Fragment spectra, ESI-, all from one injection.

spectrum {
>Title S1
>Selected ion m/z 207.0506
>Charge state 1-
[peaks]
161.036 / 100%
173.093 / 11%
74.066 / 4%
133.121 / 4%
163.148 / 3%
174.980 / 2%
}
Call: Ion formula C7H11O7-; adduct and structure open. This scan alone may not settle the call. Much of the strong signal is not assigned to this ion. RT 468 s. Energy setting: 35.

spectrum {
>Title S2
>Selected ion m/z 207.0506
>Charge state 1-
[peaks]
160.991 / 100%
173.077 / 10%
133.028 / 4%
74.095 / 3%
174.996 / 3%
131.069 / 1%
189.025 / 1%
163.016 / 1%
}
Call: Ion formula probably C7H11O7-. This ion alone may not settle the call. Much of the strong signal is not assigned to this ion. RT 447 s. Energy setting: 35.

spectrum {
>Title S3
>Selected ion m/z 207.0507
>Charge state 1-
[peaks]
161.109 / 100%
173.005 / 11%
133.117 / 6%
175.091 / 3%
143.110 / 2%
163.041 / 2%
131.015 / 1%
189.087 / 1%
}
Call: Ion formula C7H11O7-; adduct and structure open. This scan alone may not settle the call. Much of the strong signal is not assigned to this ion. RT 461 s. Energy setting: 35.

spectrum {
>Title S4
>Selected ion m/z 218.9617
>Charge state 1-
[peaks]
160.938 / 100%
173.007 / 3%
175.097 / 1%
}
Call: Ion formula probably C8H5Cl2O3-. This scan alone may not settle the call. Much of the strong signal is not assigned to this ion. RT 449 s. Energy setting: 35.

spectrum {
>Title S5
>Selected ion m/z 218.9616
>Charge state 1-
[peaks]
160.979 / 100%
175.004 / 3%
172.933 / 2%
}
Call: Ion formula probably C8H5Cl2O3-. This scan alone may not settle the call. Much of the strong signal is not assigned to this ion. RT 471 s. Energy setting: 35.

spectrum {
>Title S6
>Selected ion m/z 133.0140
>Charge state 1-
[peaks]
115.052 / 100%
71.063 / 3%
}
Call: Ion formula probably C4H5O5-. This scan alone may not settle the call. Much of the strong signal is not assigned to this ion. RT 447 s. Energy setting: 35.

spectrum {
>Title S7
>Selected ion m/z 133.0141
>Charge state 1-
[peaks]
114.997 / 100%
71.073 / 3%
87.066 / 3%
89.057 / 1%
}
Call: Ion formula C4H5O5-; adduct and structure open. This scan alone may not settle the call. Much of the strong signal is not assigned to this ion. RT 460 s. Energy setting: 35.

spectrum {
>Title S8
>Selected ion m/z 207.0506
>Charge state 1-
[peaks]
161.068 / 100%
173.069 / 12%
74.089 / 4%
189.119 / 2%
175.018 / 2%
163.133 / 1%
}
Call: Ion formula C7H11O7-; adduct and structure open. This scan alone may not settle the call. Much of the strong signal is not assigned to this ion. RT 466 s. Energy setting: 35.

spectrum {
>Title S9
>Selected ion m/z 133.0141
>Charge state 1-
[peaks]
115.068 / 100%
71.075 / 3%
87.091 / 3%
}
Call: Ion formula C4H5O5-; adduct and structure open. This scan alone may not settle the call. Much of the strong signal is not assigned to this ion. RT 459 s. Energy setting: 35.

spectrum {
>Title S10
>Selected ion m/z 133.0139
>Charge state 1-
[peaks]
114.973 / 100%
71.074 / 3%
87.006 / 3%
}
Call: Ion formula probably C4H5O5-. Much of the strong signal is not assigned to this ion. RT 471 s. Energy setting: 35.

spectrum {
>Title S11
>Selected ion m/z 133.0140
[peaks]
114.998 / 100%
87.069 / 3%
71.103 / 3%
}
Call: Likely inorganic or metal-containing ion. This scan alone may not settle the call. RT 469 s. Energy setting: 35.

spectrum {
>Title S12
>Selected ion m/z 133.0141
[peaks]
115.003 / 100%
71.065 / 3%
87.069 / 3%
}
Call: C4H5O5-; most likely C4H6O5 as [M-H]-. No structure assigned. RT 462 s. Energy setting: 35.
Ranked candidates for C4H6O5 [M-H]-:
  Malic acid, O=C(O)CC(O)C(=O)O (32%)
  2,4,4-trihydroxybut-3-enoic acid, O=C(O)C(O)C=C(O)O (8%)
  none of these (60%)
Peak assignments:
  115.003 C4H3O4-

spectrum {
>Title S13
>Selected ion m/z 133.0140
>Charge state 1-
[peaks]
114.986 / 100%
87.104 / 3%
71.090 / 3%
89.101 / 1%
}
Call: Ion formula C4H5O5-; adduct and structure open. This scan alone may not settle the call. Much of the strong signal is not assigned to this ion. RT 457 s. Energy setting: 35.

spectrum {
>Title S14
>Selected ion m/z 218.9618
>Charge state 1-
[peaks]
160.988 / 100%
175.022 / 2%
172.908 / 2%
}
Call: Ion formula probably C8H5Cl2O3-. This scan alone may not settle the call. Much of the strong signal is not assigned to this ion. RT 463 s. Energy setting: 35.

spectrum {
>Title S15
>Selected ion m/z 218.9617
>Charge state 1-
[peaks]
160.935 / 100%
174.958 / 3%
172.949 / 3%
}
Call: Ion formula probably C8H5Cl2O3-. This scan alone may not settle the call. Much of the strong signal is not assigned to this ion. RT 451 s. Energy setting: 35.

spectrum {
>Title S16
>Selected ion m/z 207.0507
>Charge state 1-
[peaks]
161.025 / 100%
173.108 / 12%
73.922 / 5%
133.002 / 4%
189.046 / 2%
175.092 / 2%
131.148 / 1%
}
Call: Ion formula probably C7H11O7-. This ion alone may not settle the call. Much of the strong signal is not assigned to this ion. RT 451 s. Energy setting: 35.

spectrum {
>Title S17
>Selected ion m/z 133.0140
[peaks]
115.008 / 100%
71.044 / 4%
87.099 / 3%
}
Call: Ion formula probably C4H5O5-. This scan alone may not settle the call. Much of the strong signal is not assigned to this ion. RT 452 s. Energy setting: 35.

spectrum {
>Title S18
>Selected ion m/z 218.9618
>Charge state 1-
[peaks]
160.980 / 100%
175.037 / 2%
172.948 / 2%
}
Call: Ion formula probably C8H5Cl2O3-. This scan alone may not settle the call. Much of the strong signal is not assigned to this ion. RT 456 s. Energy setting: 35.

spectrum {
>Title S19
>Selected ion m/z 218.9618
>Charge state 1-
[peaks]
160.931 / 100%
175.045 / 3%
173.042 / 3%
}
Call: Ion formula probably C8H5Cl2O3-. This scan alone may not settle the call. Much of the strong signal is not assigned to this ion. RT 454 s. Energy setting: 35.

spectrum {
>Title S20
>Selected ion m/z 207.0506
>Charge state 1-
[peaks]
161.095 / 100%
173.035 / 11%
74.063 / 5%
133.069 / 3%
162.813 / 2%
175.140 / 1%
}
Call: Ion formula C7H11O7-; adduct and structure open. This scan alone may not settle the call. Much of the strong signal is not assigned to this ion. RT 471 s. Energy setting: 35.

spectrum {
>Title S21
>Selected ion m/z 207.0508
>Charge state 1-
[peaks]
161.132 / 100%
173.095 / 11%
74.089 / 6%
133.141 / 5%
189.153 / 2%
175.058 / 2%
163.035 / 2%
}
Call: Ion formula C7H11O7-; adduct and structure open. This scan alone may not settle the call. Much of the strong signal is not assigned to this ion. RT 463 s. Energy setting: 35.

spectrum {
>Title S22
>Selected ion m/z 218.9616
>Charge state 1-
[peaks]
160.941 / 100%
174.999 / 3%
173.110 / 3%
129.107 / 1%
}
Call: Ion formula probably C8H5Cl2O3-. This scan alone may not settle the call. Much of the strong signal is not assigned to this ion. RT 446 s. Energy setting: 35.

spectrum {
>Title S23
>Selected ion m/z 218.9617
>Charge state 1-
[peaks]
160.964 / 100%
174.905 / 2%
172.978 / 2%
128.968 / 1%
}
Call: Ion formula probably C8H5Cl2O3-. Much of the strong signal is not assigned to this ion. RT 466 s. Energy setting: 35.

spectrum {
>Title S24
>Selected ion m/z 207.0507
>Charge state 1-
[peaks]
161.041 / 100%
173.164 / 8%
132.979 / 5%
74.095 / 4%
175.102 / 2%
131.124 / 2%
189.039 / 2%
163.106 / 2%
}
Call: Ion formula probably C7H11O7-. Much of the strong signal is not assigned to this ion. RT 453 s. Energy setting: 35.

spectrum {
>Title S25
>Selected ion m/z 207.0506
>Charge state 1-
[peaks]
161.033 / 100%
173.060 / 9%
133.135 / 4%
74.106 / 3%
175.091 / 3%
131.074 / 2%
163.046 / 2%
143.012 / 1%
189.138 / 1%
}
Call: Ion formula probably C7H11O7-. This ion alone may not settle the call. Much of the strong signal is not assigned to this ion. RT 449 s. Energy setting: 35.

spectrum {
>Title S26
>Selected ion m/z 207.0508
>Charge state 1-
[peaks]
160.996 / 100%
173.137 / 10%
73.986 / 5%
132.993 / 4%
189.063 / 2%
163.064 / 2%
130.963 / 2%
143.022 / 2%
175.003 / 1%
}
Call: Ion formula C7H11O7-; adduct and structure open. This scan alone may not settle the call. Much of the strong signal is not assigned to this ion. RT 460 s. Energy setting: 35.

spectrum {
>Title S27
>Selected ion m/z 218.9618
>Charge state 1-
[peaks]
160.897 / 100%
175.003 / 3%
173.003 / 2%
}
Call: Ion formula probably C8H5Cl2O3-. This scan alone may not settle the call. Much of the strong signal is not assigned to this ion. RT 461 s. Energy setting: 35.

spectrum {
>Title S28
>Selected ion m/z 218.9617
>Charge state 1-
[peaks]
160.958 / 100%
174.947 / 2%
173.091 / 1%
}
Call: Tentatively 2,4-Dichlorophenoxyacetic acid, O=C(O)COc1ccc(Cl)cc1Cl or a related isomer (C8H6Cl2O3, [M-H]-). This scan alone may not settle the call. RT 464 s. Energy setting: 35.
Ranked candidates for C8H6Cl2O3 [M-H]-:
  2,4-Dichlorophenoxyacetic acid, O=C(O)COc1ccc(Cl)cc1Cl (29%)
  none of these (71%)
Peak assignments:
  160.958 C6H3Cl2O-

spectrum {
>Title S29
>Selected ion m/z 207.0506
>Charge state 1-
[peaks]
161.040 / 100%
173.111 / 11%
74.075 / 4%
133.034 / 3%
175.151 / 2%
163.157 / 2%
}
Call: Ion formula probably C7H11O7-. Much of the strong signal is not assigned to this ion. RT 470 s. Energy setting: 35.

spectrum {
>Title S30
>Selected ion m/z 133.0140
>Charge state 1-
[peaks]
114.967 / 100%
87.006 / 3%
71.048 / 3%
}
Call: Ion formula probably C4H5O5-. This scan alone may not settle the call. Much of the strong signal is not assigned to this ion. RT 455 s. Energy setting: 35.

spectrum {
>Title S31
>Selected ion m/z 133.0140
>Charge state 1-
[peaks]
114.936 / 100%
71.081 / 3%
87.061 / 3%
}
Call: Ion formula probably C4H5O5-. This scan alone may not settle the call. Much of the strong signal is not assigned to this ion. RT 454 s. Energy setting: 35.

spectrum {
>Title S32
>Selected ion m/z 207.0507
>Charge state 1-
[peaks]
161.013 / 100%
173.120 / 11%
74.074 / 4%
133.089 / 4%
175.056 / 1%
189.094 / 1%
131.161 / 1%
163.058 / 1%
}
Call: Ion formula C7H11O7-; adduct and structure open. This scan alone may not settle the call. Much of the strong signal is not assigned to this ion. RT 465 s. Energy setting: 35.

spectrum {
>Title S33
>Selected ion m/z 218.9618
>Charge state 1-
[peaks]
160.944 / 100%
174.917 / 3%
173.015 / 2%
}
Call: Ion formula probably C8H5Cl2O3-. This scan alone may not settle the call. Much of the strong signal is not assigned to this ion. RT 459 s. Energy setting: 35.

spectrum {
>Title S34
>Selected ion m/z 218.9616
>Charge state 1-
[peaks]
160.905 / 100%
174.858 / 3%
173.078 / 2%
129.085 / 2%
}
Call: Likely inorganic or metal-containing ion. RT 448 s. Energy setting: 35.

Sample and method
Listed for the study as a whole: Jatropha curcas, blank sample
Acquired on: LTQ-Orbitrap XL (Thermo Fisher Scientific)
This injection: tissue: fruit; dev stage: stage 3; isolate: KDRI2022_SE15_JC0003; organism: Jatropha curcas
Title: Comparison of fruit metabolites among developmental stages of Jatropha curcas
